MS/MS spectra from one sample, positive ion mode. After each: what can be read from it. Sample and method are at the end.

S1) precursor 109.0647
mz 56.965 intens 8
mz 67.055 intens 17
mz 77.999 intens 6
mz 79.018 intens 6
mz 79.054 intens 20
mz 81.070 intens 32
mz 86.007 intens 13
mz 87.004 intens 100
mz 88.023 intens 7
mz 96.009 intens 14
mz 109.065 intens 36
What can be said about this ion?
Ion formula C7H9O+; adduct and structure open. This scan alone may not settle the call. Some main peaks are unassigned, so the spectrum may be mixed. Eluted at 1.4 min.

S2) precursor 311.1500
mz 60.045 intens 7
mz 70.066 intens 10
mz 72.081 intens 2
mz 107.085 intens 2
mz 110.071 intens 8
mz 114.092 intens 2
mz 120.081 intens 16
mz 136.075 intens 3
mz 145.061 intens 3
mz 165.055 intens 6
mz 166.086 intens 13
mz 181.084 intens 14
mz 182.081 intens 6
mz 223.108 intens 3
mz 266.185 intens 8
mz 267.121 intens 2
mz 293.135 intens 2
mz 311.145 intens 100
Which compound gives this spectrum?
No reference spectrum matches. Candidate ion formulas, none certain: C17H19N4O2+, score 0.49. By mass alone: 120.081 C8H10N+, 114.092 C6H12NO+, 110.071 C5H8N3+, 107.085 C8H11+, 72.081 C4H10N+, 70.066 C4H8N+, 60.045 C2H6NO+. Commonly read as 120.081 (phenylalanine immonium), 110.071 (histidine immonium), 70.066 (proline immonium), though other structures fit. Eluted at 1.1 min.

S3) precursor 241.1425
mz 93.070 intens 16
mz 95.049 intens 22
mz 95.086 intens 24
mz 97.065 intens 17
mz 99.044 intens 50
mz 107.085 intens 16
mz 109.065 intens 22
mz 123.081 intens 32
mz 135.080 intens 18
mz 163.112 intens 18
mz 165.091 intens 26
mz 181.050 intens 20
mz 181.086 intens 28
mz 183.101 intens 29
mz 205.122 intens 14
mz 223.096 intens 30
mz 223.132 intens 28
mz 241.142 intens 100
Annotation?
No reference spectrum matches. No formula scored well. Precursor loses H2O to 223.132, 2 H2O to 205.122, C6H10O4 to 95.086. By mass alone: 107.085 C8H11+, 97.065 C6H9O+, 95.086 C7H11+, 93.070 C7H9+. Eluted at 1.4 min.

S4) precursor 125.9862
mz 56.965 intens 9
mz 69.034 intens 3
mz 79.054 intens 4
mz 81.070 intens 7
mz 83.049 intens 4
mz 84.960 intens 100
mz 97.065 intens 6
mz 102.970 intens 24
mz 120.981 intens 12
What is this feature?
Reads as calcium adduct ion (CaC3H4NO2+). Estimated probability 0.65. Eluted at 1.4 min.

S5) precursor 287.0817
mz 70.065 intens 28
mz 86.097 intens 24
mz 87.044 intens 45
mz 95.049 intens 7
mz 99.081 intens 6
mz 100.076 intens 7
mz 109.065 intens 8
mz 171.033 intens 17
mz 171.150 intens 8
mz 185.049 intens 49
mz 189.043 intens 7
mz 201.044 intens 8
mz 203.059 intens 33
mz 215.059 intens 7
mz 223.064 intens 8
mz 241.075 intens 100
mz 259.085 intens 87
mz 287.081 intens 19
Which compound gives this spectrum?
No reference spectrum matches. Candidate ion formulas, none certain: C10H15N4O4S+, score 0.21. By mass alone: 99.081 C6H11O+, 87.044 C4H7O2+, 86.097 C5H12N+, 70.065 C4H8N+. Commonly read as 86.097 (leucine or isoleucine immonium), 70.065 (proline immonium), though other structures fit. Eluted at 1.3 min.

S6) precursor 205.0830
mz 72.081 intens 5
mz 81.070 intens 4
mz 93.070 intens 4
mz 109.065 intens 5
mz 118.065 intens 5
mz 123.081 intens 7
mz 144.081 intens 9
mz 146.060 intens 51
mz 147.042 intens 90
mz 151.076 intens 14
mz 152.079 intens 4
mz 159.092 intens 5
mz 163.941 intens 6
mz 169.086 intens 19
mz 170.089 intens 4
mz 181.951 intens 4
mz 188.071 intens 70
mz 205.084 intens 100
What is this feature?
Tentative composition C10H14NaO3+. Eluted at 1.3 min.

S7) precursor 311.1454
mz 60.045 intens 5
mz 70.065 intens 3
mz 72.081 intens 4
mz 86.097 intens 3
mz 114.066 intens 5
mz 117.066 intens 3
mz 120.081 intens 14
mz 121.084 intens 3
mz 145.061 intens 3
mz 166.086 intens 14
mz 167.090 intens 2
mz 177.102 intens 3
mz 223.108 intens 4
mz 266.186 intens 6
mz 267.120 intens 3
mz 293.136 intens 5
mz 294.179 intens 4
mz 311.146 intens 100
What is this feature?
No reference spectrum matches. No formula scored well. Precursor loses H2O to 293.136. By mass alone: 145.061 C5H9N2O3+, 117.066 C4H9N2O2+, 114.066 C4H8N3O+, 86.097 C5H12N+, 72.081 C4H10N+, 70.065 C4H8N+, 60.045 C2H6NO+. Commonly read as 86.097 (leucine or isoleucine immonium), 70.065 (proline immonium), though other structures fit. Eluted at 1.3 min.

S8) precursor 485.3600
mz 70.065 intens 3
mz 84.081 intens 6 [C5H10N+]
mz 102.091 intens 100 [C5H12NO+]
mz 123.117 intens 6 [C9H15+]
mz 128.107 intens 5 [C7H14NO+]
mz 140.068 intens 28
mz 140.843 intens 4
mz 177.998 intens 3
mz 184.170 intens 45 [C11H22NO+]
mz 200.185 intens 4
mz 225.109 intens 15 [C7H17N2O6+]
mz 283.152 intens 23
mz 287.043 intens 4
mz 302.195 intens 14 [C15H28NO5+]
mz 393.369 intens 4
mz 440.028 intens 4
mz 485.359 intens 90 [C26H49N2O6+ (precursor)]
Which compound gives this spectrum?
Tentatively CC1(C)CC(OC(=O)CCC(=O)OC2CC(C)(C)N(CCO)C(C)(C)C2)CC(C)(C)N1CCO or a related isomer (C26H48N2O6, [M+H]+). Estimated probability 0.52. Eluted at 1.2 min.
Possible structures for C26H48N2O6 [M+H]+ (probability): CC1(C)CC(OC(=O)CCC(=O)OC2CC(C)(C)N(CCO)C(C)(C)C2)CC(C)(C)N1CCO (0.39) | CCON1C(C)(C)CC(OC(=O)CCC(=O)OC2CC(C)(C)N(OCC)C(C)(C)C2)CC1(C)C (0.06) | not listed (0.55)

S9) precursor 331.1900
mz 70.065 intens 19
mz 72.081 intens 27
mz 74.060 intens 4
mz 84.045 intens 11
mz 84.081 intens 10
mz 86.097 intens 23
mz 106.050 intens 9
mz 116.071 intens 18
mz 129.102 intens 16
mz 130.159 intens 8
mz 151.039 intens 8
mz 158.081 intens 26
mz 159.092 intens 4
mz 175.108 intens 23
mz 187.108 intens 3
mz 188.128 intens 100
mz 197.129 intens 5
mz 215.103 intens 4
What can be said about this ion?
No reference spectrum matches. No formula scored well. By mass alone: 130.159 C8H20N+, 116.071 C5H10NO2+, 106.050 C3H8NO3+, 86.097 C5H12N+, 84.081 C5H10N+, 84.045 C4H6NO+, 72.081 C4H10N+, 70.065 C4H8N+. Commonly read as 86.097 (leucine or isoleucine immonium), 70.065 (proline immonium), though other structures fit. Eluted at 1.4 min.

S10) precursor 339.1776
mz 72.081 intens 9
mz 98.060 intens 10
mz 120.081 intens 7
mz 129.102 intens 4
mz 164.072 intens 5
mz 181.084 intens 100 [C8H14NaO3+]
mz 190.054 intens 3
mz 294.143 intens 9
mz 339.176 intens 5 [C16H28NaO6+ (precursor)]
What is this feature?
Tentative composition C16H28NaO6+. This spectrum alone may not be enough to confirm it. Estimated probability 0.59. Eluted at 1.2 min.

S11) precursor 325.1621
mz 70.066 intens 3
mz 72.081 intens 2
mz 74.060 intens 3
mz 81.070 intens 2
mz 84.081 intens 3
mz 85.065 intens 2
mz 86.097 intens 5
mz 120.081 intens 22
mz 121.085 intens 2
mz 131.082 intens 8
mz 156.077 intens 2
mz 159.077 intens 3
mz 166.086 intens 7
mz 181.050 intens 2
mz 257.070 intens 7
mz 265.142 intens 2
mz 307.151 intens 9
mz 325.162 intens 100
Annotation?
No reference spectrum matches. Candidate ion formulas, none certain: C13H21N6O4+, score 0.69; C12H25N2O8+, score 0.09. Top candidate: [M+H]+ of C13H20N6O4. If C13H21N6O4+: peaks explained: 307.151 C13H19N6O3+, 265.142 C11H17N6O2+, 181.050 C9H9O4+, 166.086 C9H12NO2+, 159.077 C6H11N2O3+, 156.077 C6H10N3O2+, 131.082 C5H11N2O2+, 120.081 C8H10N+, 86.097 C5H12N+, 85.065 C5H9O+, 84.081 C5H10N+, 81.070 C6H9+, 74.060 C3H8NO+, 72.081 C4H10N+, 70.066 C4H8N+. Eluted at 1.4 min.

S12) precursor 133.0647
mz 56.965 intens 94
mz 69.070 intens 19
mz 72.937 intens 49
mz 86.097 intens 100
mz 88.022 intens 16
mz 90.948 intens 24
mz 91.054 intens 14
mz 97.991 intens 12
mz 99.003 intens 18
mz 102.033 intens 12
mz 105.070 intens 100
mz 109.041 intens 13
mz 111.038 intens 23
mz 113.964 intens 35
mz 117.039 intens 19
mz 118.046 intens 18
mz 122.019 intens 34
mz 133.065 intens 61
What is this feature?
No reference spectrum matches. No formula scored well. Precursor loses CO to 105.070, C2H2O to 91.054. By mass alone: 105.070 C8H9+, 91.054 C7H7+, 86.097 C5H12N+, 69.070 C5H9+. Commonly read as 86.097 (leucine or isoleucine immonium), though other structures fit. Eluted at 1.3 min.

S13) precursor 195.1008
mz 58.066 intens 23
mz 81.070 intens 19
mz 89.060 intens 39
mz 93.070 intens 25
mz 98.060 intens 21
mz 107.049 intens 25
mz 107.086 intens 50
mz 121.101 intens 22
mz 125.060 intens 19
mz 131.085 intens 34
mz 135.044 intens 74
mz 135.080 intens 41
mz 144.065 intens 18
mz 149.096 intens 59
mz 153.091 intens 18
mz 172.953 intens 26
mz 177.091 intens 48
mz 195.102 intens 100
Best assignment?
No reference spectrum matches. No formula scored well. Precursor loses H2O to 177.091, CH2O2 to 149.096, C2H4O2 to 135.080, CH2O2 + H2O to 131.085. By mass alone: 131.085 C10H11+, 107.086 C8H11+, 93.070 C7H9+, 89.060 C4H9O2+, 81.070 C6H9+, 58.066 C3H8N+. Commonly read as 89.060 (polyethylene glycol unit), though other structures fit. Eluted at 1.2 min.

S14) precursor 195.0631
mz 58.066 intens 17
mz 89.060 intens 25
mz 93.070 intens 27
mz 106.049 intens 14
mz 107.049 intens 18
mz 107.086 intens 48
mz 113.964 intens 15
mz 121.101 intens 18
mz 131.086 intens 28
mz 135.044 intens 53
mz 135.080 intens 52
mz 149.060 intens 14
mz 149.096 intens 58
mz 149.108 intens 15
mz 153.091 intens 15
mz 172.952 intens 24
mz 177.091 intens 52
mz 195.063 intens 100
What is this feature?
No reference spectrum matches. No formula scored well. By mass alone: 93.070 C7H9+, 89.060 C4H9O2+, 58.066 C3H8N+. Commonly read as 89.060 (polyethylene glycol unit), though other structures fit. Eluted at 1.2 min.

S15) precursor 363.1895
mz 57.071 intens 4
mz 74.061 intens 4
mz 86.096 intens 6 [C5H12N+]
mz 130.065 intens 6 [C9H8N+]
mz 140.070 intens 4 [C7H10NO2+]
mz 146.060 intens 16 [C9H8NO+]
mz 149.023 intens 4
mz 151.039 intens 5 [C8H7O3+]
mz 158.097 intens 3
mz 159.092 intens 11 [C10H11N2+]
mz 167.070 intens 6 [C9H11O3+]
mz 170.060 intens 6 [C11H8NO+]
mz 188.071 intens 100 [C11H10NO2+]
mz 189.074 intens 4
mz 203.103 intens 6 [C8H15N2O4+]
mz 205.083 intens 8 [C7H13N2O5+]
mz 205.099 intens 27
mz 231.098 intens 4 [C9H15N2O5+]
What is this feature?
Tentative composition C19H27N2O5+. Estimated probability 0.73. Eluted at 1.2 min.

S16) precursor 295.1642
mz 84.045 intens 13 [C4H6NO+]
mz 86.097 intens 100 [C5H12N+]
mz 102.055 intens 4
mz 120.081 intens 35 [C8H10N+]
mz 136.076 intens 12 [C8H10NO+]
mz 165.055 intens 6 [C9H9O3+]
mz 166.086 intens 32 [C9H12NO2+]
mz 182.081 intens 13 [C9H12NO3+]
mz 231.113 intens 18 [C13H15N2O2+ (C2H8O2 lost)]
mz 277.118 intens 13
Best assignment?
Tentatively H-Leu-Tyr-OH, CC(C)CC(N)C(=O)NC(Cc1ccc(O)cc1)C(=O)O or a related isomer (C15H22N2O4, [M+H]+). Likely class: Carboxylic acids and derivatives. Estimated probability 0.56. Eluted at 1.4 min.
Possible structures for C15H22N2O4 [M+H]+ (probability): H-Leu-Tyr-OH, CC(C)CC(N)C(=O)NC(Cc1ccc(O)cc1)C(=O)O (0.56) | Ile-Tyr, CCC(C)C(N)C(=O)NC(Cc1ccc(O)cc1)C(=O)O (0.11) | not listed (0.33)

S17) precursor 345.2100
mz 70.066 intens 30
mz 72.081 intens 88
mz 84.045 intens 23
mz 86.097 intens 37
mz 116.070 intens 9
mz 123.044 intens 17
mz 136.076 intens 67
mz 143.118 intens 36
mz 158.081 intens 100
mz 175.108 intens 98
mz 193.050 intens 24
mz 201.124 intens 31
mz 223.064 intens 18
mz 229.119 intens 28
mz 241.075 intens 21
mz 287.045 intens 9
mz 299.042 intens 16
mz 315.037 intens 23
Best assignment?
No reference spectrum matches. No formula scored well. By mass alone: 123.044 C7H7O2+, 116.070 C5H10NO2+, 86.097 C5H12N+, 84.045 C4H6NO+, 72.081 C4H10N+, 70.066 C4H8N+. Commonly read as 86.097 (leucine or isoleucine immonium), 84.045 (glutamate or glutamine fragment), 70.066 (proline immonium), though other structures fit. Eluted at 1.3 min.

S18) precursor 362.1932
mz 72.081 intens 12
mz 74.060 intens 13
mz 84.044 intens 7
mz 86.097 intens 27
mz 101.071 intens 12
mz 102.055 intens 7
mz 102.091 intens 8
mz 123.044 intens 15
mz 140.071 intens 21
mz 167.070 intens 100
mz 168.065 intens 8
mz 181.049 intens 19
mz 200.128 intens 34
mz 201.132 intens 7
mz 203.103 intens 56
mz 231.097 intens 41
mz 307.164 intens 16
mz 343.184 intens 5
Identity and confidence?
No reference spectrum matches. No formula scored well. By mass alone: 102.055 C4H8NO2+, 101.071 C4H9N2O+, 86.097 C5H12N+, 84.044 C4H6NO+, 74.060 C3H8NO+, 72.081 C4H10N+. Commonly read as 86.097 (leucine or isoleucine immonium), though other structures fit. Eluted at 1.4 min.

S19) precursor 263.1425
mz 69.070 intens 3
mz 70.066 intens 12 [C4H8N+]
mz 86.097 intens 100 [C5H12N+]
mz 87.100 intens 3
mz 95.049 intens 3
mz 104.053 intens 4
mz 109.065 intens 4 [C7H9O+]
mz 127.075 intens 4 [C7H11O2+]
mz 133.032 intens 3
mz 144.081 intens 3
mz 150.059 intens 16 [C5H12NO2S+]
mz 151.076 intens 4 [C9H11O2+]
mz 209.117 intens 6
mz 263.144 intens 6 [C11H23N2O3S+ (precursor)]
Identity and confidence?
Tentatively Leu-met, CSCCC(NC(=O)C(N)CC(C)C)C(=O)O or a related isomer (C11H22N2O3S, [M+H]+). Likely class: Carboxylic acids and derivatives. Estimated probability 0.66. Eluted at 1.3 min.

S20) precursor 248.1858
mz 72.081 intens 22
mz 84.960 intens 17
mz 85.065 intens 63 [C5H9O+]
mz 95.049 intens 17 [C6H7O+]
mz 95.086 intens 16 [C7H11+]
mz 102.037 intens 33
mz 107.086 intens 24 [C8H11+]
mz 109.065 intens 17 [C7H9O+]
mz 111.080 intens 24 [C7H11O+]
mz 121.101 intens 20
mz 125.096 intens 29
mz 149.096 intens 22 [C10H13O+ (C2H13NO3 lost)]
mz 153.091 intens 26 [C9H13O2+ (C3H13NO2 lost)]
mz 167.107 intens 100 [C10H15O2+ (C2H11NO2 lost)]
mz 185.118 intens 40 [C10H17O3+ (C2H9NO lost)]
mz 195.102 intens 42
mz 213.112 intens 23
mz 221.076 intens 22
What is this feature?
Tentative composition C12H26NO4+. Estimated probability 0.85. Eluted at 1.2 min.

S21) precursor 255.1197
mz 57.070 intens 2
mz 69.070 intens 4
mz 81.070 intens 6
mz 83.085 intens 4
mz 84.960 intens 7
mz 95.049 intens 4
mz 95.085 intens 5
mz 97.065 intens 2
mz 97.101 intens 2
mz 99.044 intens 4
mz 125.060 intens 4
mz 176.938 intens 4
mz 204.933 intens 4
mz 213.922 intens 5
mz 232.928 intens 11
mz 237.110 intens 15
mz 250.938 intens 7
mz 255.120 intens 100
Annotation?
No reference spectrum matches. No formula scored well. Precursor loses H2O to 237.110. By mass alone: 97.101 C7H13+, 95.085 C7H11+, 83.085 C6H11+, 81.070 C6H9+, 69.070 C5H9+, 57.070 C4H9+. Eluted at 1.2 min.

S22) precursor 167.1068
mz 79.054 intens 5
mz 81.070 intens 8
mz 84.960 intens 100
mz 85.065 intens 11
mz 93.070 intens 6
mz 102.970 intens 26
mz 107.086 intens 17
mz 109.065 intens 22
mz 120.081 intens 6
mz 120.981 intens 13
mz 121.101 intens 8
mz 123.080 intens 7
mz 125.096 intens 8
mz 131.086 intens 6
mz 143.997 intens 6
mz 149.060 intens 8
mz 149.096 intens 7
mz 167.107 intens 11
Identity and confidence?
Likely formula C10H14O2 ([M+H]+, ion C10H15O2+). Some main peaks are unassigned, so the spectrum may be mixed. Eluted at 1.2 min.

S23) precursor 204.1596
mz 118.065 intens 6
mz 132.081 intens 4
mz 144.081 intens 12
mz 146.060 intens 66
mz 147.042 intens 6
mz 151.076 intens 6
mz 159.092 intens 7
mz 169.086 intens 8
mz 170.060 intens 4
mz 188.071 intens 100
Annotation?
Ion formula C10H22NO3+; adduct and structure open. This scan alone may not settle the call. Some main peaks are unassigned, so the spectrum may be mixed. Eluted at 1.2 min.

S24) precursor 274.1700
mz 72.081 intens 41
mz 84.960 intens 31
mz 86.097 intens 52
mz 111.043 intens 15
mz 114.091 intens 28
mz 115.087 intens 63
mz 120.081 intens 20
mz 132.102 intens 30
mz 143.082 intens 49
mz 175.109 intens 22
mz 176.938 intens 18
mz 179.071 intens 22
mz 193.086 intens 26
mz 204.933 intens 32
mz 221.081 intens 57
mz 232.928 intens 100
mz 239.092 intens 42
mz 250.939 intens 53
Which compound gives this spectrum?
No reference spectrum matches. No formula scored well. By mass alone: 115.087 C5H11N2O+, 86.097 C5H12N+, 72.081 C4H10N+. Commonly read as 86.097 (leucine or isoleucine immonium), though other structures fit. Eluted at 1.1 min.

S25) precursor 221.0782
mz 56.965 intens 11
mz 81.070 intens 7 [C6H9+]
mz 85.065 intens 19 [C5H9O+]
mz 90.977 intens 21
mz 95.086 intens 10 [C7H11+]
mz 105.070 intens 9 [C8H9+]
mz 107.086 intens 10 [C8H11+]
mz 109.065 intens 10 [C7H9O+]
mz 121.065 intens 7 [C8H9O+]
mz 123.042 intens 16 [C5H8NaO2+ (C5H6O2 lost)]
mz 123.080 intens 9
mz 125.060 intens 7 [C7H9O2+ (C3H5NaO2 lost)]
mz 167.107 intens 24
mz 175.028 intens 25
mz 181.084 intens 17
mz 185.117 intens 9
mz 193.038 intens 10
mz 221.078 intens 100 [C10H14NaO4+ (precursor)]
Best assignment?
Likely formula C10H14O4 ([M+Na]+, ion C10H14NaO4+). Another ion of the same compound would help confirm this. Estimated probability 0.81. Eluted at 1.2 min.

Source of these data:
Sample origin: Homo sapiens
Acquired on: Q Exactive
Study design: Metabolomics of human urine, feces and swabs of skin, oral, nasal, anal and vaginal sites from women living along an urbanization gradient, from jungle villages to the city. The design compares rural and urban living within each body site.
Extract: ethanol-water (9:1)
Clinical group: healthy
Method: C18 positive ESI, Q Exactive
Material: vagina
Data set: Amerindians UrbanizationGradient
Repository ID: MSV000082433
